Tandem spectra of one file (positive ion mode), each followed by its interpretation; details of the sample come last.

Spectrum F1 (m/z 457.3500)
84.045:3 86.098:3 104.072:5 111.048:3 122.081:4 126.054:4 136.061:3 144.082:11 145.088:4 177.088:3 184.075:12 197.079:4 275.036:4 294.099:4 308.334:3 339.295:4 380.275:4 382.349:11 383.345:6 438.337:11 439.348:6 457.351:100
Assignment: Unassigned. Observed at 511 s.

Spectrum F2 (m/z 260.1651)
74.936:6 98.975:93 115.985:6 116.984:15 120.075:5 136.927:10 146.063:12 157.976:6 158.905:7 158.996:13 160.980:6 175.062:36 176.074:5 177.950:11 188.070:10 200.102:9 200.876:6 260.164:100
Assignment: Probably not a sample metabolite as such: calcium adduct ion, CaC10H26N3O2+. Observed at 365 s.

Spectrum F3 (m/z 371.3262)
101.004:4 109.107:7 125.098:5 149.065:6 171.094:6 184.076:4 212.208:5 216.928:6 217.158:6 222.159:5 224.971:6 244.010:5 249.097:5 252.005:6 254.147:5 268.264:100[C17H34NO+] 269.271:30 277.187:4 293.071:9 315.074:5 336.158:5 338.344:5
Assignment: Tentative composition C21H43N2O3+. Observed at 354 s.

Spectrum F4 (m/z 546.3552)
86.097:5 104.107:32[C5H14NO+] 133.086:8 146.981:31[C2H5NaO4P+] 149.092:7 153.097:6 165.093:12 170.123:5 184.074:28[C12H10NO+] 247.205:9[C17H27O+] 248.107:6 291.233:9[C19H31O2+] 341.300:15 342.316:6[C24H40N+] 374.148:5 403.203:5 487.280:100[C23H45NaO7P+ loss of C3H9N] 487.382:5 488.281:35 489.288:8 490.290:7[C22H46NNaO7P+ loss of C4H8] 546.349:33[C26H54NNaO7P+ precursor]
Assignment: Probably LPC 18:0, C26H54NO7P, as [M+Na]+. Observed at 444 s.

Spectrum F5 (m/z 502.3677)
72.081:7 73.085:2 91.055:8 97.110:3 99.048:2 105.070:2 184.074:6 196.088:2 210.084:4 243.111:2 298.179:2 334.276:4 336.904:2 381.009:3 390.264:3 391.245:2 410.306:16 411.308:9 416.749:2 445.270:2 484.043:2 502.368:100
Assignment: Not annotated. Observed at 409 s.

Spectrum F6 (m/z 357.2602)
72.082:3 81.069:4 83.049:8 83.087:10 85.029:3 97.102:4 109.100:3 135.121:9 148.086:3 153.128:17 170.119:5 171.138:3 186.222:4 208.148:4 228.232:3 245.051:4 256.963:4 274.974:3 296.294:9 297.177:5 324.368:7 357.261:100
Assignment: Unassigned. Observed at 403 s.

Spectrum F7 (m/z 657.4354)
149.060:8[C9H9O2+] 161.083:3 163.113:18 219.176:9 267.122:82[C14H19O5+] 268.125:13 285.132:4[C14H21O6+] 323.185:100[C18H27O5+] 324.188:9 379.249:5[C22H35O5+] 415.176:24[C23H27O7+] 416.180:11 417.193:3 433.187:23[C23H29O8+] 434.186:5 471.241:17 472.246:11[C27H36O7+•] 489.251:9 490.251:5 527.302:20[C31H43O7+] 528.305:6
Assignment: Tentatively CC(C)(C)c1cc(CCC(=O)OCC(CO)(CO)COC(=O)CCc2cc(C(C)(C)C)c(O)c(C(C)(C)C)c2)cc(C(C)(C)C)c1O (C39H60O8, [M+H]+). Class: Benzene and substituted derivatives. Observed at 510 s.
Candidates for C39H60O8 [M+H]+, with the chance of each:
CC(C)(C)c1cc(CCC(=O)OCC(CO)(CO)COC(=O)CCc2cc(C(C)(C)C)c(O)c(C(C)(C)C)c2)cc(C(C)(C)C)c1O (64%)
CC(C)(C)c1cc(CCC(=O)OCC(C)(COC(=O)CCc2cc(C(C)(C)C)c(O)c(C(C)(C)C)c2)C(O)O)cc(C(C)(C)C)c1O (7%)
other (29%)

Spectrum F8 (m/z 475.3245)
64.979:5 67.056:6 89.060:5[C4H9O2+] 93.069:9[C7H9+] 136.065:7 137.129:6 139.011:5 147.114:5 151.146:8 175.147:5[C13H19+] 183.175:5 213.085:5 216.067:7 218.111:5 258.933:5 263.237:6[C18H31O+] 307.111:7 316.044:5 337.273:100[C21H37O3+] 338.276:14 364.175:6 475.324:96[C25H47O8+ precursor]
Assignment: Tentative composition C25H47O8+. Observed at 374 s.
Candidates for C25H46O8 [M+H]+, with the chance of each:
2-O-[(3r,7r)-3,7-bis(acetyloxy) octadecanoyl]-glycerol, CCCCCCCCCCCC(CCCC(CC(=O)OC(CO)CO)OC(C)=O)OC(C)=O (29%)
2-O-[(3r,8r)-3,8-bis(acetyloxy)octadecanoyl]-glycerol, CCCCCCCCCCC(CCCCC(CC(=O)OC(CO)CO)OC(C)=O)OC(C)=O (5%)
CCCCCCCCCCCCC(CCC(CC(=O)OC(CO)CO)OC(C)=O)OC(C)=O (4%)
CCCCCCCCCCCCC(O)CCC(CC(=O)OC(CO)COC(C)=O)OC(C)=O (3%)
other (59%)

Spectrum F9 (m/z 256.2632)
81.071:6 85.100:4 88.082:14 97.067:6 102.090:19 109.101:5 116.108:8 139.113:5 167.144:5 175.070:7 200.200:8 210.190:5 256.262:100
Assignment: Ion C16H34NO+, likely [M+H]+ of C16H33NO; structure open. Observed at 494 s.

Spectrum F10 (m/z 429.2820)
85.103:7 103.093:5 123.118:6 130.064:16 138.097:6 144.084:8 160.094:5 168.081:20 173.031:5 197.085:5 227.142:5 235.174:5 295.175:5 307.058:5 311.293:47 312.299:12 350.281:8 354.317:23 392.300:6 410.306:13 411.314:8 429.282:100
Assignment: No confident match or formula. Observed at 447 s.

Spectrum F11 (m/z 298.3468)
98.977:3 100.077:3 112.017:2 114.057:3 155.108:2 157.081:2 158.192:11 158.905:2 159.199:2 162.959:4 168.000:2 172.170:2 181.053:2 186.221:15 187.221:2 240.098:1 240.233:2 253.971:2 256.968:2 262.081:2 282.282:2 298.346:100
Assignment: Tentative composition C20H44N+. Observed at 375 s.

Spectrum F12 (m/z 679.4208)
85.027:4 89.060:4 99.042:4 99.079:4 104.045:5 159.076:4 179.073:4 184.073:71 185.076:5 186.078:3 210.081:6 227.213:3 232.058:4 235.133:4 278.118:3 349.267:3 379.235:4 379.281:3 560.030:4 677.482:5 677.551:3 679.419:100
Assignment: Not annotated. Observed at 514 s.

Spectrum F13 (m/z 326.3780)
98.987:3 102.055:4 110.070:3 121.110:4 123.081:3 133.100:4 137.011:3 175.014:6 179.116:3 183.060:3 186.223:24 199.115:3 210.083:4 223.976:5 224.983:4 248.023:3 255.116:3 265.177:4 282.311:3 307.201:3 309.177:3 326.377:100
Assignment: Tentative composition C22H48N+. Observed at 488 s.

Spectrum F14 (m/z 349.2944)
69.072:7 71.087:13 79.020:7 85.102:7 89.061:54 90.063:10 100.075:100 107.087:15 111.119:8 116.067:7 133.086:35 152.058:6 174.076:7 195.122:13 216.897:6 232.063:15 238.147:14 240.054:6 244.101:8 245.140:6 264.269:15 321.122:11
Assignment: Tentative composition C19H41O5+. A better scan would help confirm this. Some main peaks are unassigned, so the spectrum may be mixed. Observed at 430 s.

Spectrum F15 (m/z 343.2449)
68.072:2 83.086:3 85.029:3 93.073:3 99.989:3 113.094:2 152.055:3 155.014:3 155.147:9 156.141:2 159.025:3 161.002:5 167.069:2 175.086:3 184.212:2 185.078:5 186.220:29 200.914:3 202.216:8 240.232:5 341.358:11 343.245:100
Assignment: No confident match or formula. Observed at 371 s.

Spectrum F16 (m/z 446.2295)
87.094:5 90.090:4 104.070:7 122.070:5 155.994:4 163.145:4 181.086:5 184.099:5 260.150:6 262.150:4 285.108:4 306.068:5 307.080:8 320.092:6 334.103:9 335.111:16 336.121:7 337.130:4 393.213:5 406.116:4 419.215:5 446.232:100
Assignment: Unknown. Observed at 513 s.

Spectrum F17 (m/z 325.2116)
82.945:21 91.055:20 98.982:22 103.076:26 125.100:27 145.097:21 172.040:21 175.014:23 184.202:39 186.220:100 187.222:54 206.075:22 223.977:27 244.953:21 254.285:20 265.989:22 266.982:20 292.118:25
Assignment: Unknown. Observed at 516 s.

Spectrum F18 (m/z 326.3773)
184.205:2[C12H26N+] 186.221:22[C12H28N+] 187.224:3 326.377:100[C22H48N+ precursor]
Assignment: Likely Didecyl-dimethylammonium, CCCCCCCCCC[N+](C)(C)CCCCCCCCCC or a close isomer (C22H48N, [M]+). Class: Organonitrogen compounds. Observed at 400 s.
Candidates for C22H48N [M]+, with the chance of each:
Didecyl-dimethylammonium, CCCCCCCCCC[N+](C)(C)CCCCCCCCCC (81%)
other (19%)

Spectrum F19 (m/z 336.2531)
64.984:3 83.085:3 86.061:100[C4H8NO+] 117.027:3 121.067:4 130.086:5[C6H12NO2+] 135.080:4 137.099:6 161.095:16[C11H13O+] 162.097:3 178.091:4 196.133:33[C11H18NO2+] 224.127:20[C12H18NO3+] 235.168:4[C15H23O2+] 277.178:3 308.256:6[C19H34NO2+ loss of CO]
Assignment: Ion C20H34NO3+, likely [M+H]+ of C20H33NO3; structure open. Observed at 421 s.
Candidates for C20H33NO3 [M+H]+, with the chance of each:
CN(C=O)CCOCCOc1ccc(C(C)(C)CC(C)(C)C)cc1 (in silico) (15%)
other (85%)

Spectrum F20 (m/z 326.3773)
184.205:2[C12H26N+] 186.221:22[C12H28N+] 187.224:3 326.377:100[C22H48N+ precursor]
Assignment: Likely Didecyl-dimethylammonium, CCCCCCCCCC[N+](C)(C)CCCCCCCCCC or a close isomer (C22H48N, [M]+). Observed at 436 s.
Candidates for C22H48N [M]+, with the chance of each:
Didecyl-dimethylammonium, CCCCCCCCCC[N+](C)(C)CCCCCCCCCC (81%)
other (19%)

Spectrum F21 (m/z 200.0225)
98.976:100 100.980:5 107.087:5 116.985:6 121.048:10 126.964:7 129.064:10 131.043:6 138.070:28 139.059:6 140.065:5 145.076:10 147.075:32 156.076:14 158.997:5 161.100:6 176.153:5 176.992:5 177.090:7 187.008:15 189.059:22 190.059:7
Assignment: Reads as inorganic or metal-containing ion. A better scan would help confirm this. Observed at 378 s.

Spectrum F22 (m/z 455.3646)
128.111:10 136.084:10 142.137:9 144.081:17[C10H10N+] 146.060:8[C9H8NO+] 154.065:9[C11H8N+] 168.080:31[C12H10N+] 170.020:8 170.094:7 174.056:10 188.072:19 210.090:12[C14H12NO+] 214.083:7 232.130:7 326.305:9[C20H40NO2+] 378.324:19[C23H42N2O2+•] 380.329:8[C27H42N+ loss of C2H5NO2] 382.346:64[C27H44N+ loss of C2H3NO2] 383.345:7 392.333:20 438.337:100[C29H44NO2+ loss of NH3] 439.342:18
Assignment: Ion C29H47N2O2+, likely [M+H]+ of C29H46N2O2; structure open. Observed at 491 s.
Candidates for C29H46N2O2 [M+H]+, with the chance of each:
CCCCCCCCCCCCCCCCCC1NC(C(=O)O)Cc2c1[nH]c1ccccc21 (in silico) (20%)
other (80%)

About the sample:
Instrument: impact
Preparation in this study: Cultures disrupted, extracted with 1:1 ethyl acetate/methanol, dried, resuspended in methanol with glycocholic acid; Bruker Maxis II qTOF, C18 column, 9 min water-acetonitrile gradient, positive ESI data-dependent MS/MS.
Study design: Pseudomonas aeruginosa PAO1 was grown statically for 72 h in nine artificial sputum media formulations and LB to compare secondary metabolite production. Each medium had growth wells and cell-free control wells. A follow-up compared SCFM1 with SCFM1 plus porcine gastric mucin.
Sample: setting: static 24-well plate, 37 C; medium: SDSU artificial sputum medium; time: 72 h; run type: medium control
Study: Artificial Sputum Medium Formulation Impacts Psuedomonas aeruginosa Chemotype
